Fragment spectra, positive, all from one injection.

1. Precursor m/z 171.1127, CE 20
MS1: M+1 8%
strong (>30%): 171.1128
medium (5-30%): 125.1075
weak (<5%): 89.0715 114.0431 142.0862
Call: Ion C8H15N2O2+, likely [M+H]+ of C8H14N2O2; structure open. Likely class: Carboxylic acids and derivatives. Eluted at 8.7 min.
Assigned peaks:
89.0715: C3H9N2O+ (loss of C5H6O)
125.1075: C7H13N2+ (loss of CH2O2)
142.0862: C7H12NO2+ (loss of CH3N)
171.1128: C8H15N2O2+ precursor

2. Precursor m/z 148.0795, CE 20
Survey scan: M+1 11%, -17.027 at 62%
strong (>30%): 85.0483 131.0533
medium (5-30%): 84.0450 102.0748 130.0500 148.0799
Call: Ion formula C5H11N2O3+; adduct and structure open. What was isolated is the M+1 isotope of that ion. Eluted at 10.9 min.

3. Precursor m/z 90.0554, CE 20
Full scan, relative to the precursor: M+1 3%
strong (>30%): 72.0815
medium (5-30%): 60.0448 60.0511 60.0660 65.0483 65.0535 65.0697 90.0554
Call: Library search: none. No formula scored well. Precursor loses CH2O to 60.0448. Small ions: 60.0448 C2H6NO+. Eluted at 11.0 min.

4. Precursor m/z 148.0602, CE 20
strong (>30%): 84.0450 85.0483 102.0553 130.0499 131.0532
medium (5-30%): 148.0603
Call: [M+H]+ of C5H9NO4; probably glutamic acid, NC(CCC(=O)O)C(=O)O or a near isomer. Likely class: Carboxylic acids and derivatives. The spectrum may be mixed. Eluted at 11.1 min.
Assigned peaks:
84.0450: C4H6NO+ (loss of CH2O2 + H2O)
102.0553: C4H8NO2+ (loss of CH2O2)
130.0499: C5H8NO3+ (loss of H2O)
148.0603: C5H10NO4+ precursor
Ranked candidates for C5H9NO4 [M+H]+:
glutamic acid, NC(CCC(=O)O)C(=O)O, p=0.46
something else, p=0.54

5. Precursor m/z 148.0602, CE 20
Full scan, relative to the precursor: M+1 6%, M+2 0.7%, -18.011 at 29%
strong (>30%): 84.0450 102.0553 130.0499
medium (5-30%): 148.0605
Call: Tentatively glutamic acid, NC(CCC(=O)O)C(=O)O (C5H9NO4, [M+H]+). Eluted at 12.0 min.
Assigned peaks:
84.0450: C4H6NO+ (loss of CH2O2 + H2O)
102.0553: C4H8NO2+ (loss of CH2O2)
130.0499: C5H8NO3+ (loss of H2O)
148.0605: C5H10NO4+ precursor
Ranked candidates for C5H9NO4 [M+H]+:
glutamic acid, NC(CCC(=O)O)C(=O)O, p=0.62
something else, p=0.38

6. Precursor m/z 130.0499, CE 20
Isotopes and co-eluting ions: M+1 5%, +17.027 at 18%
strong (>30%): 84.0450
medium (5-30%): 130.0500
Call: Ion C5H8NO3+, likely [M+H]+ of C5H7NO3; structure open. Eluted at 12.4 min.
Assigned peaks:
84.0450: C4H6NO+ (loss of CH2O2)
130.0500: C5H8NO3+ precursor
Ranked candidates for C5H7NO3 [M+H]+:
Pyroglutamic acid, O=C1CCC(C(=O)O)N1, p=0.18
something else, p=0.82

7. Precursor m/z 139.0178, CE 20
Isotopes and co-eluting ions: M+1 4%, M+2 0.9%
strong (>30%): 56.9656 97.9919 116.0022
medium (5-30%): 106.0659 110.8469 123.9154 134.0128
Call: Likely calcium adduct ion: CaC4H7N2O+. Eluted at 23.2 min.

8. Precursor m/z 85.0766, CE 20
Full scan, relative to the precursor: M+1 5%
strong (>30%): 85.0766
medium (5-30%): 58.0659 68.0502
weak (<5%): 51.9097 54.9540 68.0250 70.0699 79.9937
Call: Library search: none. No formula scored well. Precursor loses NH3 to 68.0502, HCN to 58.0659. Eluted at 24.8 min.

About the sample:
Mass spectrometer: Q Exactive
This injection: run type: pooled QC; method: HILIC positive mode; chromatography: HILIC; SeQuant ZIC- pHILIC (150 x 2.1mm,5um); material: Bacterial cells
Study: Homarine catabolism: Ruegeria pomeroyi DSS-3 comparative metabolomics under homarine and glucose supported growth
Repository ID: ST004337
